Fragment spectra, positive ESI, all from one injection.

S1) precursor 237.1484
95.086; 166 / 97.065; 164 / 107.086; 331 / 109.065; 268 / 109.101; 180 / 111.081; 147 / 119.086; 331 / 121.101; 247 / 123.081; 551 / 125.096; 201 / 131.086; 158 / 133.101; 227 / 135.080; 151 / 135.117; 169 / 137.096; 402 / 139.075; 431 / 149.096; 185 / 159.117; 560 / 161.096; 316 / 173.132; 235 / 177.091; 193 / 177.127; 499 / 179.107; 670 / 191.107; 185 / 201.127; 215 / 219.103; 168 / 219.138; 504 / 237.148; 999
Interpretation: Mass differences fit H2O to 219.138, 2 H2O to 201.127, C2H4O2 to 177.127, CH2O2 + H2O to 173.132. Fragments with one fitting formula: 173.132 C13H17+, 159.117 C12H15+, 131.086 C10H11+, 125.096 C8H13O+, 119.086 C9H11+, 111.081 C7H11O+, 109.101 C8H13+, 109.065 C7H9O+, 107.086 C8H11+, 97.065 C6H9O+, 95.086 C7H11+. It comes off at 371 s.

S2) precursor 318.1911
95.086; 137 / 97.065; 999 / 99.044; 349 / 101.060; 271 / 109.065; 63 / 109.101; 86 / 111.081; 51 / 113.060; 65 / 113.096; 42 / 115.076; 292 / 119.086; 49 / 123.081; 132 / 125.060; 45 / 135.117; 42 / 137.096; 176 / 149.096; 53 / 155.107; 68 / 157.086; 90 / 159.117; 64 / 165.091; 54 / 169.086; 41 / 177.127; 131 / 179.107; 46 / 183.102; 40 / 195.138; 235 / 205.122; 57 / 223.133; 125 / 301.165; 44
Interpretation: Ion C15H28NO6+, likely [M+NH4]+ of C15H24O6; structure open. It comes off at 372 s.
Peaks: 95.086 = C7H11+; 97.065 = C6H9O+; 99.044 = C5H7O2+; 101.060 = C5H9O2+; 109.065 = C7H9O+; 109.101 = C8H13+; 111.081 = C7H11O+; 113.060 = C6H9O2+; 113.096 = C7H13O+; 115.076 = C6H11O2+; 119.086 = C9H11+; 125.060 = C7H9O2+; 155.107 = C9H15O2+; 157.086 = C8H13O3+; 159.117 = C12H15+; 165.091 = C10H13O2+; 169.086 = C9H13O3+; 177.127 = C12H17O+; 183.102 = C10H15O3+; 195.138 = C12H19O2+; 205.122 = C13H17O2+; 223.133 = C13H19O3+; 301.165 = C15H25O6+
Structure candidates for C15H24O6 [M+NH4]+, most likely first: CC=COC1C(C2COC(C)(C)O2)OC2OC(C)(C)OC21, p=0.10; none of these, p=0.90

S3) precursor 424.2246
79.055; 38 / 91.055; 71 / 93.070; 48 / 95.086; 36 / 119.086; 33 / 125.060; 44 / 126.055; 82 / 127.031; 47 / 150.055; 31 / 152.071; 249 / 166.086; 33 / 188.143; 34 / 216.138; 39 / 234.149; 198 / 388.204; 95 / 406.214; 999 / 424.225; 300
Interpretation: Ion C23H35ClNO4+, likely [M+H]+ of C23H34ClNO4; structure open. It comes off at 373 s.

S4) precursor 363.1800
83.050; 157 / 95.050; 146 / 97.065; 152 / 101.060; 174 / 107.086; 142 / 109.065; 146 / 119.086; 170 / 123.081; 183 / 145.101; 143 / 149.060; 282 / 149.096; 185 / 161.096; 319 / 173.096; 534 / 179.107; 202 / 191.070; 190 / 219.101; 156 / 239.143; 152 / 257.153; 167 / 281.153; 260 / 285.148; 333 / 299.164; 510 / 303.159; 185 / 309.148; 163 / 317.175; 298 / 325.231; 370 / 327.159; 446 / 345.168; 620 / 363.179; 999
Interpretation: Mass differences fit CH2O2 to 317.175, C2H4O2 to 303.159, CH2O2 + H2O to 299.164. Fragments with one fitting formula: 145.101 C11H13+, 119.086 C9H11+, 109.065 C7H9O+, 107.086 C8H11+, 101.060 C5H9O2+, 97.065 C6H9O+, 95.050 C6H7O+, 83.050 C5H7O+. It comes off at 375 s.

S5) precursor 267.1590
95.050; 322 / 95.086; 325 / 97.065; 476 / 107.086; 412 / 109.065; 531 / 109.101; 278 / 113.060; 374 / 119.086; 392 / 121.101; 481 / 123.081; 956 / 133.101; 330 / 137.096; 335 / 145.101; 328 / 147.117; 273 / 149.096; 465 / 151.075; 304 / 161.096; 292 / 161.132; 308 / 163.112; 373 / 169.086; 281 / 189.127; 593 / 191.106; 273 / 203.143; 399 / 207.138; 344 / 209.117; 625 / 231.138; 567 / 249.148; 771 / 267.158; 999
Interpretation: Mass differences fit H2O to 249.148, 2 H2O to 231.138, C2H4O2 to 207.138, CH2O2 + H2O to 203.143. Fragments with one fitting formula: 119.086 C9H11+, 113.060 C6H9O2+, 109.101 C8H13+, 109.065 C7H9O+, 107.086 C8H11+, 97.065 C6H9O+, 95.086 C7H11+, 95.050 C6H7O+. It comes off at 375 s.

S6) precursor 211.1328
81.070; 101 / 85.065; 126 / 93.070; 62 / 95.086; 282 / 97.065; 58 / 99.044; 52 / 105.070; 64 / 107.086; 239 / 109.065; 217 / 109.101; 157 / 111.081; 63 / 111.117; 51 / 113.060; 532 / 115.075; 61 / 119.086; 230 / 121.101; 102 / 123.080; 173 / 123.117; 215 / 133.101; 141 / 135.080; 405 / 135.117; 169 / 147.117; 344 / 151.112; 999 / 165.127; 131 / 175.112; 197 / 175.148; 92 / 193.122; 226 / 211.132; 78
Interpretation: Ion C12H19O3+, likely [M+H]+ of C12H18O3; structure open. It comes off at 376 s.
Peaks: 81.070 = C6H9+; 85.065 = C5H9O+; 93.070 = C7H9+; 95.086 = C7H11+; 97.065 = C6H9O+; 99.044 = C5H7O2+; 105.070 = C8H9+; 107.086 = C8H11+; 109.065 = C7H9O+; 109.101 = C8H13+; 111.081 = C7H11O+; 111.117 = C8H15+; 113.060 = C6H9O2+; 115.075 = C6H11O2+; 119.086 = C9H11+; 123.117 = C9H15+; 147.117 = C11H15+; 151.112 = C10H15O+; 165.127 = C11H17O+; 175.112 = C12H15O+; 193.122 = C12H17O2+; 211.132 = precursor

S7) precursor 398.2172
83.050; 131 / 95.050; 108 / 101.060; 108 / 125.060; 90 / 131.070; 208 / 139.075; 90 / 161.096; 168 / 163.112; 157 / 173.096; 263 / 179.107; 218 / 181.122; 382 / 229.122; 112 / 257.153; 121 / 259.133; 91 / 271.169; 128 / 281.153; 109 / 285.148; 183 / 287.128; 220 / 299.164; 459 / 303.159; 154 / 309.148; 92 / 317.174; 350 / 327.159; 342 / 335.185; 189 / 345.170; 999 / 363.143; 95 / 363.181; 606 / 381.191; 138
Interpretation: Ion C20H32NO7+, likely [M+NH4]+ of C20H28O7; structure open. It comes off at 376 s.

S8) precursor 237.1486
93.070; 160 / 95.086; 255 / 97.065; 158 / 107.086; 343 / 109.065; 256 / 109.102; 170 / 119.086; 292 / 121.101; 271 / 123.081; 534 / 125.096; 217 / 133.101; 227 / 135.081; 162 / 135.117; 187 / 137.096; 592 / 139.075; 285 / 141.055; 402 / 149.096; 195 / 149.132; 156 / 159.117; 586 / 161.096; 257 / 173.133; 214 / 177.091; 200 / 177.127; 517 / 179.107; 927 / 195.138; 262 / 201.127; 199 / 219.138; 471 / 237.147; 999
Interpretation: Mass differences fit H2O to 219.138, C2H2O to 195.138, C2H4O2 to 177.127, CH2O2 + H2O to 173.133. Fragments with one fitting formula: 173.133 C13H17+, 159.117 C12H15+, 149.132 C11H17+, 141.055 C7H9O3+, 125.096 C8H13O+, 119.086 C9H11+, 109.102 C8H13+, 109.065 C7H9O+, 107.086 C8H11+, 97.065 C6H9O+, 95.086 C7H11+, 93.070 C7H9+. It comes off at 377 s.

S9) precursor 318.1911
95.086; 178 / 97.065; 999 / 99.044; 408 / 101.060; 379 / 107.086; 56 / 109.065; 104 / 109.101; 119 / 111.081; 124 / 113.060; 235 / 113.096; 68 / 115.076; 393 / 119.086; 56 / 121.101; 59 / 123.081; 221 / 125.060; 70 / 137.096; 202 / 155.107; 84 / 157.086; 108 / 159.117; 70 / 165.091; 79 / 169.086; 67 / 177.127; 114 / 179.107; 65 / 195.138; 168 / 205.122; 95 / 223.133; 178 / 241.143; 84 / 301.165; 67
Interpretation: Ion C15H28NO6+, likely [M+NH4]+ of C15H24O6; structure open. It comes off at 378 s.
Peaks: 95.086 = C7H11+; 97.065 = C6H9O+; 99.044 = C5H7O2+; 101.060 = C5H9O2+; 107.086 = C8H11+; 109.065 = C7H9O+; 109.101 = C8H13+; 111.081 = C7H11O+; 113.060 = C6H9O2+; 113.096 = C7H13O+; 115.076 = C6H11O2+; 119.086 = C9H11+; 125.060 = C7H9O2+; 155.107 = C9H15O2+; 157.086 = C8H13O3+; 159.117 = C12H15+; 165.091 = C10H13O2+; 169.086 = C9H13O3+; 177.127 = C12H17O+; 195.138 = C12H19O2+; 205.122 = C13H17O2+; 223.133 = C13H19O3+; 241.143 = C13H21O4+; 301.165 = C15H25O6+
Structure candidates for C15H24O6 [M+NH4]+, most likely first: CC=COC1C(C2COC(C)(C)O2)OC2OC(C)(C)OC21, p=0.10; none of these, p=0.90

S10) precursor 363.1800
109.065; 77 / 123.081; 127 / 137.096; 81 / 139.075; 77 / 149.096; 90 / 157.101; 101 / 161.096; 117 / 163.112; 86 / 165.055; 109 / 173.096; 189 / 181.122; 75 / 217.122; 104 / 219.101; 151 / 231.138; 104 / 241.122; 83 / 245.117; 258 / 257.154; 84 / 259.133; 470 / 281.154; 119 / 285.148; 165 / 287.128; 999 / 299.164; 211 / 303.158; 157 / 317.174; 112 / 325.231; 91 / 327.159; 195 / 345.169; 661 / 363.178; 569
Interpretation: Mass differences fit CH2O2 + H2O to 299.164, C5H8O4 to 231.138, C6H10O4 to 217.122. Fragments with one fitting formula: 173.096 C12H13O+, 161.096 C11H13O+, 109.065 C7H9O+. It comes off at 381 s.

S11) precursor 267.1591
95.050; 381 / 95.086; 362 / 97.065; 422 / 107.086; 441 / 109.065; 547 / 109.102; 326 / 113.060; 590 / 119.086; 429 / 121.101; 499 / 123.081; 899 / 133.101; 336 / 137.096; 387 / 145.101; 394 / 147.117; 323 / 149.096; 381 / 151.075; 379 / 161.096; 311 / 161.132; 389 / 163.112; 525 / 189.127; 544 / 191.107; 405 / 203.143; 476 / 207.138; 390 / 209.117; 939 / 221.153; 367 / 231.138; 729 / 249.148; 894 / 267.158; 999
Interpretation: Mass differences fit H2O to 249.148, 2 H2O to 231.138, C2H4O2 to 207.138, CH2O2 + H2O to 203.143. Fragments with one fitting formula: 161.132 C12H17+, 147.117 C11H15+, 145.101 C11H13+, 119.086 C9H11+, 113.060 C6H9O2+, 109.102 C8H13+, 109.065 C7H9O+, 107.086 C8H11+, 97.065 C6H9O+, 95.086 C7H11+, 95.050 C6H7O+. It comes off at 382 s.

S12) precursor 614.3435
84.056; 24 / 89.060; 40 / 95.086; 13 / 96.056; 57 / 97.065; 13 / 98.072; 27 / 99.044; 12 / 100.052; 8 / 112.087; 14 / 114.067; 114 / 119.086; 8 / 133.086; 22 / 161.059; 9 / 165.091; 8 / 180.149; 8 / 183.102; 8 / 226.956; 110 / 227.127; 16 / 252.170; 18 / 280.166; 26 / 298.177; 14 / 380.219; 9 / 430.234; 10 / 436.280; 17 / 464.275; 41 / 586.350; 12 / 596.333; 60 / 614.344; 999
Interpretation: Mass differences fit CO to 586.350. Fragments with one fitting formula: 119.086 C9H11+, 114.067 C4H8N3O+, 112.087 C5H10N3+, 99.044 C5H7O2+, 98.072 C4H8N3+, 97.065 C6H9O+, 96.056 C4H6N3+, 95.086 C7H11+, 89.060 C4H9O2+, 84.056 C3H6N3+. It comes off at 384 s.

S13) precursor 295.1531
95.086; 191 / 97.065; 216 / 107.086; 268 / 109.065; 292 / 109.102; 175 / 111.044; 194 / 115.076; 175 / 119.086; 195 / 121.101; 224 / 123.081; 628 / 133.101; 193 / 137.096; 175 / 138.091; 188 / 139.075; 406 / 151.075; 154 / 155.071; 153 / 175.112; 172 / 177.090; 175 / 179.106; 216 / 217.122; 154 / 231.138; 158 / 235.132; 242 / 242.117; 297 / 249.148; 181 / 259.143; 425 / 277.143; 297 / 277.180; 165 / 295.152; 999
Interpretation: Mass differences fit H2O to 277.143, CH2O2 to 249.148, CH2O2 + H2O to 231.138. Fragments with one fitting formula: 155.071 C8H11O3+, 119.086 C9H11+, 115.076 C6H11O2+, 111.044 C6H7O2+, 109.102 C8H13+, 109.065 C7H9O+, 107.086 C8H11+, 97.065 C6H9O+, 95.086 C7H11+. It comes off at 385 s.

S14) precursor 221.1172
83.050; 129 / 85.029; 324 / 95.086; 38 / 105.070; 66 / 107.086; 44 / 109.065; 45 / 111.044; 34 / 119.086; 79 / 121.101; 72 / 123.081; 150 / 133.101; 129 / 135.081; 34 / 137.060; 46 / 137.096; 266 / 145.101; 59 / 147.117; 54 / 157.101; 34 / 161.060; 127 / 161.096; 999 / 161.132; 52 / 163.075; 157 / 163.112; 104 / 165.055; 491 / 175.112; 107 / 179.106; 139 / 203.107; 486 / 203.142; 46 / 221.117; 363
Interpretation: Ion C13H17O3+, likely [M+H]+ of C13H16O3; structure open. It comes off at 387 s.
Peaks: 83.050 = C5H7O+; 85.029 = C4H5O2+; 105.070 = C8H9+; 107.086 = C8H11+; 109.065 = C7H9O+; 119.086 = C9H11+; 137.060 = C8H9O2+; 145.101 = C11H13+; 147.117 = C11H15+; 161.060 = C10H9O2+; 161.096 = C11H13O+; 163.075 = C10H11O2+; 163.112 = C11H15O+; 165.055 = C9H9O3+; 175.112 = C12H15O+; 179.106 = C11H15O2+; 203.107 = C13H15O2+; 221.117 = precursor

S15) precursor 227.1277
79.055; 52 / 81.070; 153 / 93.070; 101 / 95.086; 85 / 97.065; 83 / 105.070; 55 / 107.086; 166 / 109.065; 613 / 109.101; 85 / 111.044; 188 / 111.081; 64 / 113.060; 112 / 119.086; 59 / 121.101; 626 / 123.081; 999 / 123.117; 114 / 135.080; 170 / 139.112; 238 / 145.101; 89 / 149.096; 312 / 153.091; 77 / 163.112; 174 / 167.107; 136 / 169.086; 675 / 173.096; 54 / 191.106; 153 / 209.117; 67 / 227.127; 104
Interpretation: Ion C12H19O4+, likely [M+H]+ of C12H18O4; structure open. It comes off at 388 s.
Peaks: 79.055 = C6H7+; 81.070 = C6H9+; 93.070 = C7H9+; 95.086 = C7H11+; 97.065 = C6H9O+; 105.070 = C8H9+; 107.086 = C8H11+; 109.065 = C7H9O+; 109.101 = C8H13+; 111.044 = C6H7O2+; 111.081 = C7H11O+; 113.060 = C6H9O2+; 119.086 = C9H11+; 123.117 = C9H15+; 139.112 = C9H15O+; 145.101 = C11H13+; 153.091 = C9H13O2+; 163.112 = C11H15O+; 167.107 = C10H15O2+; 169.086 = C9H13O3+; 173.096 = C12H13O+; 191.106 = C12H15O2+; 209.117 = C12H17O3+; 227.127 = precursor

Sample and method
Source given for the study: environmental samples
Mass spectrometer: Q Exactive
Sample: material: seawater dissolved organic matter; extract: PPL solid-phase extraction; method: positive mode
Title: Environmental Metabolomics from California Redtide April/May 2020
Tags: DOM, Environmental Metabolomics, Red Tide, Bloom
